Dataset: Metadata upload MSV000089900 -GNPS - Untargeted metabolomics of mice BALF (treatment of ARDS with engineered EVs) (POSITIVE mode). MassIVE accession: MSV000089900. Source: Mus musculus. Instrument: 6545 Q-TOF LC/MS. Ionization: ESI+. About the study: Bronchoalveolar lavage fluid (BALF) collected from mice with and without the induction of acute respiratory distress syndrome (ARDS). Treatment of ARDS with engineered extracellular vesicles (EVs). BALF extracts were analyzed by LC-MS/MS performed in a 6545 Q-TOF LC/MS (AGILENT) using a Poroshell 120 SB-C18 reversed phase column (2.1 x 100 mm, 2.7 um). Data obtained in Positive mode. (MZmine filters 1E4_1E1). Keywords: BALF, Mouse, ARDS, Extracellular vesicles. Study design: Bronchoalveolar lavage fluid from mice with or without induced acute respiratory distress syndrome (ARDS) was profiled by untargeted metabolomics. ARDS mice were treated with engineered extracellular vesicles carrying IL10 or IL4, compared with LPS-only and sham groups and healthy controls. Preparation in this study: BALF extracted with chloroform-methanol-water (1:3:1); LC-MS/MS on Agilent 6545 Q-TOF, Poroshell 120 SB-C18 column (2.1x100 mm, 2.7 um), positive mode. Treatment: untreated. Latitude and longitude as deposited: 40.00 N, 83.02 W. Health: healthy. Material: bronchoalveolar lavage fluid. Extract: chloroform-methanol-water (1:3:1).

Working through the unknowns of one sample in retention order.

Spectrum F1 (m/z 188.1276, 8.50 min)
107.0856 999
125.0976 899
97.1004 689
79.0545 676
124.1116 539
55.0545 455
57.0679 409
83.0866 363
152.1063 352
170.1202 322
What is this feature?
Neutral losses: 2 H2O to 152.1063, CH2O2 + H2O to 124.1116. The ion is C9H18NO3+. A better scan would help confirm this.

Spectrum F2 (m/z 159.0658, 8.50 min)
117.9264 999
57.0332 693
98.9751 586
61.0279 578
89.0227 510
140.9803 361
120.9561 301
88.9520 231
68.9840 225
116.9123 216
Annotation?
Fragments: 89.0227 C3H5O3+, 61.0279 C2H5O2+, 57.0332 C3H5O+. Ion C7H11O4+, likely [M+H]+ of C7H10O4; structure open. Some main peaks are unassigned, so the spectrum may be mixed.

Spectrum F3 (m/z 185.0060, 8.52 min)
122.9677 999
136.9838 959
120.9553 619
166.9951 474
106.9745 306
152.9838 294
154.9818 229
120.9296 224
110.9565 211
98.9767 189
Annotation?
Reads as inorganic or metal-containing ion. Estimated probability 0.80.

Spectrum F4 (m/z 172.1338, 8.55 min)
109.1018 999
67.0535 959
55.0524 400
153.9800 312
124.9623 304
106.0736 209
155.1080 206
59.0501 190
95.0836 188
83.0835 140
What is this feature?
Neutral losses: NH3 to 155.1080. The ion is C9H18NO2+. A better scan would help confirm this. Estimated probability 0.98.

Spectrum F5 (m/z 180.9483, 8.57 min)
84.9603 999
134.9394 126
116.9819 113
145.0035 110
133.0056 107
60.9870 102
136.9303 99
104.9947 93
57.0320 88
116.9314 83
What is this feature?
Reads as inorganic or metal-containing ion. A better scan would help confirm this. Estimated probability 0.78.

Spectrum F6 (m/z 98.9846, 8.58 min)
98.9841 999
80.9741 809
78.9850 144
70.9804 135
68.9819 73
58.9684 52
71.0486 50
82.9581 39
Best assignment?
Reads as inorganic or metal-containing ion. Estimated probability 0.80.

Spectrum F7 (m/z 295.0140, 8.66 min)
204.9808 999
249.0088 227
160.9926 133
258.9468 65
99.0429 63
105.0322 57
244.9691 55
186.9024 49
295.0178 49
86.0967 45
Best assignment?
Reads as inorganic or metal-containing ion. A better scan would help confirm this. Estimated probability 0.77.

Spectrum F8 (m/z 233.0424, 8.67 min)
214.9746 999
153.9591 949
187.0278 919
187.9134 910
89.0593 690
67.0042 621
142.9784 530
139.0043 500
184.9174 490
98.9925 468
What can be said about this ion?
Ion formula probably C10H10NaO5+. This ion alone may not settle the call. Some main peaks are unassigned, so the spectrum may be mixed.

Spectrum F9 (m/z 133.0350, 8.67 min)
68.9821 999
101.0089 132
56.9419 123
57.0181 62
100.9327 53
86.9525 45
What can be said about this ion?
Likely magnesium adduct ion: MgC3H9O4+. Estimated probability 0.74.

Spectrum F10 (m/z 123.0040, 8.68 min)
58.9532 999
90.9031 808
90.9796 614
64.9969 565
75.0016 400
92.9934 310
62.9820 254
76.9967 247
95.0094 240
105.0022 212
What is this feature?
Reads as inorganic or metal-containing ion. A better scan would help confirm this. Estimated probability 0.74.

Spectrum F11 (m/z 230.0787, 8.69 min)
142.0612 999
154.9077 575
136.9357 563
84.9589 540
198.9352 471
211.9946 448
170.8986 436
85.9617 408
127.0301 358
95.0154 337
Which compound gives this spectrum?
Ion formula probably C11H13NNaO3+. This ion alone may not settle the call. Some main peaks are unassigned, so the spectrum may be mixed.

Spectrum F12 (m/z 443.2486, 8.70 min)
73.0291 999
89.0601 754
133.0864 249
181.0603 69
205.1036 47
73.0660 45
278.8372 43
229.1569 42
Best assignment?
Main product ions: 133.0864 C6H13O3+, 89.0601 C4H9O2+, 73.0660 C4H9O+, 73.0291 C3H5O2+. Ion C19H39O11+, likely [M+H]+ of C19H38O11; structure open. Estimated probability 0.75.
Candidates for C19H38O11 [M+H]+, with the chance of each: O=COCCOCCOCCOCCOCCOCCOCCOCCOCCO (in silico), p=0.17; O=C(O)CCOCCOCCOCCOCCOCCOCCOCCOCCO, p=0.05; other, p=0.78

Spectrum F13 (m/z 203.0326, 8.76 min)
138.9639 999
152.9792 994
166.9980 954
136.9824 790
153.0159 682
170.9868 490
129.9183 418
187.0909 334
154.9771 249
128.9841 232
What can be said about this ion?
Reads as inorganic or metal-containing ion. A better scan would help confirm this. Estimated probability 0.77.

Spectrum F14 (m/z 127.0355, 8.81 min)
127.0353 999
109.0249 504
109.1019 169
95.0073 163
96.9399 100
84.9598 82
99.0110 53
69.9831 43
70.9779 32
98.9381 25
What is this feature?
Likely magnesium adduct ion: MgC3H7N2O2+. A better scan would help confirm this. Estimated probability 0.59.

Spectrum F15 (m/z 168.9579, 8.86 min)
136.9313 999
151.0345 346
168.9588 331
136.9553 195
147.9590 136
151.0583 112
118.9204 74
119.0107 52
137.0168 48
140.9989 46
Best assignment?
Reads as inorganic or metal-containing ion. A better scan would help confirm this. Estimated probability 0.78.

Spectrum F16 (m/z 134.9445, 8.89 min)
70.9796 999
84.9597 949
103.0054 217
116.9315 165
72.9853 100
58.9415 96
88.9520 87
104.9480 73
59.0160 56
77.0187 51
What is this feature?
Reads as inorganic or metal-containing ion. Estimated probability 0.80.

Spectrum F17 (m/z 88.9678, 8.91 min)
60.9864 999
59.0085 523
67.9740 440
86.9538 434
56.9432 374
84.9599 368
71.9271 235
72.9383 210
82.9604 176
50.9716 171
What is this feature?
Reads as inorganic or metal-containing ion. Estimated probability 0.80.

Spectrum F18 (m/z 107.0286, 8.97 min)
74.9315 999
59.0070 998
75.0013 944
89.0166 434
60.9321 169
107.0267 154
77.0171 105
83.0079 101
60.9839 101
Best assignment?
Neutral losses: CH2O to 77.0171, CH4O to 75.0013. Formula: undetermined. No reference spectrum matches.

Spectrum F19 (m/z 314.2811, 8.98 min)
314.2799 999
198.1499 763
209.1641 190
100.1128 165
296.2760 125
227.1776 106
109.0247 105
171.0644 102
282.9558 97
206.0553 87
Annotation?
Ion C17H36N3O2+, likely [M+H]+ of C17H35N3O2; structure open. A better scan would help confirm this. Estimated probability 0.90.
Candidates for C17H35N3O2 [M+H]+, with the chance of each: CCCCCNC(=O)CCCCC(=O)NCCCCCCN (in silico), p=0.18; other, p=0.82

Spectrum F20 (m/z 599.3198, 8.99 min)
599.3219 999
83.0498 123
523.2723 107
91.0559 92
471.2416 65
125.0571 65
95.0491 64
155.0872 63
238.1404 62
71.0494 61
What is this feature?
Formula: undetermined. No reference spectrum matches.

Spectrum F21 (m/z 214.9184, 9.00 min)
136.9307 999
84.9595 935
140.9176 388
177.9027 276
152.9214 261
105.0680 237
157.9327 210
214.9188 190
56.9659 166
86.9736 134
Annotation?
Reads as inorganic or metal-containing ion. Estimated probability 0.80.

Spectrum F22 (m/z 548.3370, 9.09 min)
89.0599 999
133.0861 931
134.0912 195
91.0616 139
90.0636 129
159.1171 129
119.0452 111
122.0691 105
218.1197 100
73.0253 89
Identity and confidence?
Tentatively dodecaethylene glycol, OCCOCCOCCOCCOCCOCCOCCOCCOCCOCCOCCOCCO (C24H50O13, [M+H]+). The selected precursor is its M+1 isotope peak. Estimated probability 0.57.

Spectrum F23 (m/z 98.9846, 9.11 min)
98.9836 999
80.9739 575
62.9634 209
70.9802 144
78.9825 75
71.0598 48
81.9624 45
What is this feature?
Reads as inorganic or metal-containing ion. Estimated probability 0.80.

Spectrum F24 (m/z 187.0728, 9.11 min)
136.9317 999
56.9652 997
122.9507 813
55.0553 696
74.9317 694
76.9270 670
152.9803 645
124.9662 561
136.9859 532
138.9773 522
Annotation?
Formula: undetermined. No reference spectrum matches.

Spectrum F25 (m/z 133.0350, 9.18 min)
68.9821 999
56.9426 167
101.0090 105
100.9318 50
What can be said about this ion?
Likely magnesium adduct ion: MgC3H9O4+. Estimated probability 0.74.

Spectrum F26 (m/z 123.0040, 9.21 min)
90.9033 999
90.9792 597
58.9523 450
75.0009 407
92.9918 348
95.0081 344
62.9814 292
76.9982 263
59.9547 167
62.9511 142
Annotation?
Reads as inorganic or metal-containing ion. A better scan would help confirm this. Estimated probability 0.74.

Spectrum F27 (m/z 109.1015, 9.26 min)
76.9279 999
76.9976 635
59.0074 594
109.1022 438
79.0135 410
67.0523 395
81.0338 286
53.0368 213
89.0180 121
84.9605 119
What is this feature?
The ion is C8H13+. A better scan would help confirm this. Some main peaks are unassigned, so the spectrum may be mixed.

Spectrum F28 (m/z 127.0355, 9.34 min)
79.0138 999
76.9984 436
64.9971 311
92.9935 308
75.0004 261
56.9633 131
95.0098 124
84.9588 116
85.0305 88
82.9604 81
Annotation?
Likely magnesium adduct ion: MgC3H7N2O2+. Estimated probability 0.71.

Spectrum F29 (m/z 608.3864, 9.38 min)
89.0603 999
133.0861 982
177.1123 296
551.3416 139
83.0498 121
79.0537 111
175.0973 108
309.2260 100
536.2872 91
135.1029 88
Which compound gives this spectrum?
Peaks explained: 177.1123 C8H17O4+, 133.0861 C6H13O3+, 89.0603 C4H9O2+, 83.0498 C5H7O+. Likely HO-PEG13-OH, OCCOCCOCCOCCOCCOCCOCCOCCOCCOCCOCCOCCOCCO (C26H54O14, [M+NH4]+). Estimated probability 0.76.
Candidates for C26H54O14 [M+NH4]+, with the chance of each: HO-PEG13-OH, OCCOCCOCCOCCOCCOCCOCCOCCOCCOCCOCCOCCOCCO, p=0.76; other, p=0.24

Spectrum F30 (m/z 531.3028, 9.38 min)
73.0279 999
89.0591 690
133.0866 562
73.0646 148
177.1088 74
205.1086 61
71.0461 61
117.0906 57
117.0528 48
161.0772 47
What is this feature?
Fragment formulas: 89.0591 C4H9O2+, 73.0279 C3H5O2+. Ion formula probably C23H47O13+. Estimated probability 0.70.
Candidates for C23H46O13 [M+H]+, with the chance of each: O=C(O)CCOCCOCCOCCOCCOCCOCCOCCOCCOCCOCCO, p=0.11; O=COCCOCCOCCOCCOCCOCCOCCOCCOCCOCCOCCO (in silico), p=0.07; COC(=O)COCCOCCOCCOCCOCCOCCOCCOCCOCCOCCO, p=0.06; other, p=0.76

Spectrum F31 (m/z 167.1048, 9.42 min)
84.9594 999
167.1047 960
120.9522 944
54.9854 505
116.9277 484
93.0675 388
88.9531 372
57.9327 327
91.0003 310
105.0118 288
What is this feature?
The ion is C8H16NaO2+. This ion alone may not settle the call. Some main peaks are unassigned, so the spectrum may be mixed.

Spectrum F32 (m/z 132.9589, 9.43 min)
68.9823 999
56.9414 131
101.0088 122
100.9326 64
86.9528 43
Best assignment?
Reads as inorganic or metal-containing ion. Estimated probability 0.80.

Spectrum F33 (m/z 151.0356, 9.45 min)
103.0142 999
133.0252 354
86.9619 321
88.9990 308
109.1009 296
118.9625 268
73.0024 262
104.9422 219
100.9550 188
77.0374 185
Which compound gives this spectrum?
Neutral losses: H2O to 133.0252. Formula: undetermined. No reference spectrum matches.

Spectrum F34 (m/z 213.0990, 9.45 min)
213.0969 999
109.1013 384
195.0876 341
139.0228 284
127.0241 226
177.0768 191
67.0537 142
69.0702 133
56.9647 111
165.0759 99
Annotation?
Neutral losses: H2O to 195.0876, 2 H2O to 177.0768. Formula: undetermined. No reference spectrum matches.
